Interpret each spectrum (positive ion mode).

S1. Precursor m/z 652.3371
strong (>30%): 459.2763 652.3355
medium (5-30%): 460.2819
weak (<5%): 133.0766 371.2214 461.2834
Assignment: Ion C26H54NO17+, likely [M+NH4]+ of C26H50O17; structure open. Confidence 0.70. Retention time: 4.5 min.
Chance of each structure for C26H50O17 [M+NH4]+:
- O=C(O)C1OC(OCCOCCOCCOCCOCCOCCOCCOCCOCCOCCO)C(O)C(O)C1O (in silico) 0.20
- other 0.80
Annotated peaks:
- m/z 652.3355 C26H54NO17+ precursor
- m/z 459.2763 C20H43O11+

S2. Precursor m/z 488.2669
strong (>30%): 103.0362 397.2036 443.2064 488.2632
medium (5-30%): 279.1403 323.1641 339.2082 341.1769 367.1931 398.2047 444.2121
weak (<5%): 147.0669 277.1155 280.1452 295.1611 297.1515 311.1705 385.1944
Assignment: Neutral losses: C2H7N to 443.2064, C3H9NO2 to 397.2036. Formula: undetermined. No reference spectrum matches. Retention time: 4.6 min.

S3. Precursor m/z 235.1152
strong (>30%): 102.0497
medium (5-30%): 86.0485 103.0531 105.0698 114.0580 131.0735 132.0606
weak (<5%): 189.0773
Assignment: Fragments with one fitting formula: 105.0698 C8H9+. Ranked ion formulas (unconfirmed): C14H19OS+ 0.43; C11H23OS2+ 0.09. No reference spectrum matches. Retention time: 4.7 min.

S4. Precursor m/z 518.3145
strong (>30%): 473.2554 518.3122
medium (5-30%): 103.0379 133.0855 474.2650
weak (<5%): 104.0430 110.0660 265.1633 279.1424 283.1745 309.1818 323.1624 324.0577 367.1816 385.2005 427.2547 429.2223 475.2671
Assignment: Neutral losses: C2H7N to 473.2554. Fragments with one fitting formula: 103.0379 C4H7O3+. Formula: undetermined. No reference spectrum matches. Retention time: 4.9 min.

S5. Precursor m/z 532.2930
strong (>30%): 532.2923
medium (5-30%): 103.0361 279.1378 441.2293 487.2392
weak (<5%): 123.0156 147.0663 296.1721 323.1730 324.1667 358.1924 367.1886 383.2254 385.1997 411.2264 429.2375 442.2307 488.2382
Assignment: Neutral losses: C2H7N to 487.2392, C3H9NO2 to 441.2293. Formula: undetermined. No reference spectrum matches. Retention time: 5.0 min.

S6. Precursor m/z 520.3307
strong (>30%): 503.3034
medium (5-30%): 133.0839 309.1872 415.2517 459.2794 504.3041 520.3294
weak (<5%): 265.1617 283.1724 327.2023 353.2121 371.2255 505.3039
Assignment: [M+NH4]+ of C22H46O12, probably undecaethylene glycol, OCCOCCOCCOCCOCCOCCOCCOCCOCCOCCOCCO. Likely class: Organooxygen compounds. Confidence 0.83. Retention time: 5.1 min.
Chance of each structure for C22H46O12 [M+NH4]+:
- undecaethylene glycol, OCCOCCOCCOCCOCCOCCOCCOCCOCCOCCOCCO 0.83
- other 0.17
Annotated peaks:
- m/z 520.3294 C22H50NO12+ precursor
- m/z 503.3034 C22H47O12+ (NH3 lost)
- m/z 459.2794 C20H43O11+ (*OCCOCCOCCOCCOCCOCCOCCOCCOCCOCCO)
- m/z 415.2517 C18H39O10+ (*OCCOCCOCCOCCOCCOCCOCCOCCOCCO)
- m/z 371.2255 C16H35O9+ (*OCCOCCOCCOCCOCCOCCOCCOCCO)
- m/z 327.2023 C14H31O8+ (*OCCOCCOCCOCCOCCOCCOCCO)
- m/z 133.0839 C6H13O3+ (*CCOCCOCCO)

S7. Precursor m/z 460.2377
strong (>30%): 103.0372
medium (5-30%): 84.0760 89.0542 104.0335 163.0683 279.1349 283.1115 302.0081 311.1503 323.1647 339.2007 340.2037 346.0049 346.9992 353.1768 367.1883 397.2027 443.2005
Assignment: Fragments with one fitting formula: 104.0335 C3H6NO3+, 103.0372 C4H7O3+. Formula: undetermined. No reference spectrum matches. Retention time: 5.1 min.

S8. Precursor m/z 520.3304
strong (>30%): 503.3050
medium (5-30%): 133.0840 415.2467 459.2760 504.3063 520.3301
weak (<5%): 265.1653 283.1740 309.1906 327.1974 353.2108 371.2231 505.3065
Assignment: [M+NH4]+ of C22H46O12, probably undecaethylene glycol, OCCOCCOCCOCCOCCOCCOCCOCCOCCOCCOCCO. Likely class: Organooxygen compounds. Confidence 0.84. Retention time: 5.1 min.
Chance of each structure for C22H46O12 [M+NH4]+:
- undecaethylene glycol, OCCOCCOCCOCCOCCOCCOCCOCCOCCOCCOCCO 0.84
- other 0.16
Annotated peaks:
- m/z 520.3301 C22H50NO12+ precursor
- m/z 503.3050 C22H47O12+ (NH3 lost)
- m/z 459.2760 C20H43O11+ (*OCCOCCOCCOCCOCCOCCOCCOCCOCCOCCO)
- m/z 133.0840 C6H13O3+ (*CCOCCOCCO)

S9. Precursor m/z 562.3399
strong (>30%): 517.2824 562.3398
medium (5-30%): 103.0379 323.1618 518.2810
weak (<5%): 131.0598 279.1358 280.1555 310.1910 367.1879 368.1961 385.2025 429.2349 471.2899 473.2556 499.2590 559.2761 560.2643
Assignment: Neutral losses: C2H7N to 517.2824. Fragments with one fitting formula: 103.0379 C4H7O3+. Formula: undetermined. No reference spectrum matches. Retention time: 5.2 min.

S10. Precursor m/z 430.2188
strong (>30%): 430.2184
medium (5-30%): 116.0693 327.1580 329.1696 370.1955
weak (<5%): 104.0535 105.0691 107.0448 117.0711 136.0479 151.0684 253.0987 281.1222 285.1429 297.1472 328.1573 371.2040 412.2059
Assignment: Neutral losses: H2O to 412.2059, C2H4O2 to 370.1955. Fragments with one fitting formula: 116.0693 C5H10NO2+. Formula: undetermined. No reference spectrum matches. Retention time: 5.2 min.

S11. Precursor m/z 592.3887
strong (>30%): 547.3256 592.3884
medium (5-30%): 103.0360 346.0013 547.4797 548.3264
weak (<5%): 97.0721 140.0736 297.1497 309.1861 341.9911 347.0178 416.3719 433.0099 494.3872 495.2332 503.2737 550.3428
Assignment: Tentative composition C26H58NO13+. The call may need more than this one scan. Confidence 0.65. Retention time: 5.5 min.
Chance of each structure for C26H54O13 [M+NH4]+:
- CCOCCOCCOCCOCCOCCOCCOCCOCCOCCOCCOCCOCCO 0.28
- OCCOCCOCCOCCOCCOCCCCOCCOCCOCCOCCOCCOCCO 0.14
- other 0.58
Annotated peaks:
- m/z 592.3884 C26H58NO13+ precursor
- m/z 547.3256 C24H51O13+ (C2H7N lost)
- m/z 416.3719 C24H50NO4+
- m/z 309.1861 C21H25O2+

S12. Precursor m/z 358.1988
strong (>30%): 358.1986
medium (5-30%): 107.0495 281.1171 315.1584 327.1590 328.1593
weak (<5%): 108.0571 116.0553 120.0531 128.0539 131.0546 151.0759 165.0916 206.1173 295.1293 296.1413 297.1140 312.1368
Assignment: Tentative composition C21H28NO4+. Confidence 0.66. Retention time: 5.6 min.
Annotated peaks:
- m/z 358.1986 C21H28NO4+ precursor
- m/z 327.1590 C20H23O4+ (CH5N lost)
- m/z 315.1584 C19H23O4+ (C2H5N lost)
- m/z 295.1293 C19H19O3+ (C2H9NO lost)
- m/z 281.1171 C18H17O3+ (C3H11NO lost)
- m/z 206.1173 C12H16NO2+
- m/z 165.0916 C10H13O2+
- m/z 151.0759 C9H11O2+
- m/z 107.0495 C7H7O+

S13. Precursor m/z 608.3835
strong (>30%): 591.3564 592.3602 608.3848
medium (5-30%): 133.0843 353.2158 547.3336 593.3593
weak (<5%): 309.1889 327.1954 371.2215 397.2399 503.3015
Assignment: [M+NH4]+ of C26H54O14, probably HO-PEG13-OH, OCCOCCOCCOCCOCCOCCOCCOCCOCCOCCOCCOCCOCCO. Confidence 0.75. Retention time: 5.7 min.
Chance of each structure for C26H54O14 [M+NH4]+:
- HO-PEG13-OH, OCCOCCOCCOCCOCCOCCOCCOCCOCCOCCOCCOCCOCCO 0.75
- other 0.25
Annotated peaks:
- m/z 608.3848 C26H58NO14+ precursor
- m/z 591.3564 C26H55O14+ (NH3 lost)
- m/z 547.3336 C24H51O13+ (*OCCOCCOCCOCCOCCOCCOCCOCCOCCOCCOCCOCCO)
- m/z 503.3015 C22H47O12+ (*OCCOCCOCCOCCOCCOCCOCCOCCOCCOCCOCCO)
- m/z 309.1889 C14H29O7+ (*CCOCCOCCOCCOCCOCCOCCO)
- m/z 133.0843 C6H13O3+ (*CCOCCOCCO)

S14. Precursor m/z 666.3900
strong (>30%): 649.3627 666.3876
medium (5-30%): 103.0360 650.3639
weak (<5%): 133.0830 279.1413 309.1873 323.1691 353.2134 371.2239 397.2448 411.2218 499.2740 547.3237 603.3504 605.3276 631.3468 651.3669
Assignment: Tentative composition C28H60NO16+. Confidence 0.53. Retention time: 6.1 min.
Annotated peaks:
- m/z 666.3876 C28H60NO16+ precursor
- m/z 649.3627 C28H57O16+ (NH3 lost)
- m/z 631.3468 C28H55O15+ (H2O + NH3 lost)
- m/z 323.1691 C14H27O8+
- m/z 309.1873 C14H29O7+
- m/z 279.1413 C12H23O7+

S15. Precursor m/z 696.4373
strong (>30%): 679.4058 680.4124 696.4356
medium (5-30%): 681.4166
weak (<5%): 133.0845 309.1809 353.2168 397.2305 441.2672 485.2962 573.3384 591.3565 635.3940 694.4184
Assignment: Tentatively HO-PEG15-OH, OCCOCCOCCOCCOCCOCCOCCOCCOCCOCCOCCOCCOCCOCCOCCO (C30H62O16, [M+NH4]+). Confidence 0.55. Retention time: 6.2 min.
Chance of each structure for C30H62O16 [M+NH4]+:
- HO-PEG15-OH, OCCOCCOCCOCCOCCOCCOCCOCCOCCOCCOCCOCCOCCOCCOCCO 0.55
- other 0.45
Annotated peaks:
- m/z 696.4356 C30H66NO16+ precursor
- m/z 679.4058 C30H63O16+ (NH3 lost)
- m/z 133.0845 C6H13O3+

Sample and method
Source: Homo sapiens
MS platform: micrOTOF-Q II
Method: reverse phase C18, ESI positive, micrOTOF-Q II
Material: blood
Clinical group: COVID-19 (SARS-CoV-2), hospitalized
Extract: acetonitrile-methanol (1:1)
Project: Randomized clinical trial for the treatment of moderate to severe cases of the disease caused by the new coronavirus-2019 with chloroquine and placebo versus chloroquine and colchicine
MassIVE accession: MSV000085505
